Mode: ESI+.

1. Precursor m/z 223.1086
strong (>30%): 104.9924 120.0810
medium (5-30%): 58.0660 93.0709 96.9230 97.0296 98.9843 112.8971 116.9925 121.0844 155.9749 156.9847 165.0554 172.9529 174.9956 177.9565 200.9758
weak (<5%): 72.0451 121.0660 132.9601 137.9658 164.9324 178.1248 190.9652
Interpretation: Likely formula C11H14N2O3 ([M+H]+, ion C11H15N2O3+). Class: Carboxylic acids and derivatives. Observed at 0.8 min.
Structure candidates for C11H14N2O3 [M+H]+, most likely first: Glycyl-phenylalanine, NCC(=O)NC(Cc1ccccc1)C(=O)O (0.28); other (0.72)
Peak formulas, by exact mass: 58.0660: C3H8N+ loss of C8H7NO3; 93.0709: C7H9+ loss of C4H6N2O3; 97.0296: C5H5O2+ loss of C6H10N2O; 120.0810: C8H10N+ loss of C3H5NO3; 165.0554: C9H9O3+ loss of C2H6N2

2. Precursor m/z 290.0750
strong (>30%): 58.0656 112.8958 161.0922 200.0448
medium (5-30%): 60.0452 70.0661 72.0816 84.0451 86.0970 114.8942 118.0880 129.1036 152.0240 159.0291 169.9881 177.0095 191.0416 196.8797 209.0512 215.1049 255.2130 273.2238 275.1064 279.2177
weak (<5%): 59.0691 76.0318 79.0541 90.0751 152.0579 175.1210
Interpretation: By mass alone: 86.0970 C5H12N+, 84.0451 C4H6NO+, 72.0816 C4H10N+, 70.0661 C4H8N+, 60.0452 C2H6NO+, 58.0656 C3H8N+. Formula: undetermined. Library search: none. Observed at 0.8 min.

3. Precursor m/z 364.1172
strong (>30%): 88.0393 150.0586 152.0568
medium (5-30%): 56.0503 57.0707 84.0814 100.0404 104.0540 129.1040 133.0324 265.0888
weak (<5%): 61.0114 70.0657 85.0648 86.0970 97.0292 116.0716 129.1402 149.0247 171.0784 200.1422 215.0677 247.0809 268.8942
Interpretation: By mass alone: 100.0404 C4H6NO2+, 88.0393 C3H6NO2+, 84.0814 C5H10N+, 57.0707 C4H9+, 56.0503 C3H6N+. Formula candidates: C13H22N3O7S+ 0.10. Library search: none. Observed at 1.1 min.

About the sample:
Organism: Mus musculus
Instrument: Q-Exactive
Preparation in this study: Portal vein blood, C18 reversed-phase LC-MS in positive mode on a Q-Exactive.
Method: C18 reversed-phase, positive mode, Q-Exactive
Material: portal vein blood
Genotype: LDLR knockout
Medium: high-fat diet
Project: Mouse Blood Metabolites
Accession: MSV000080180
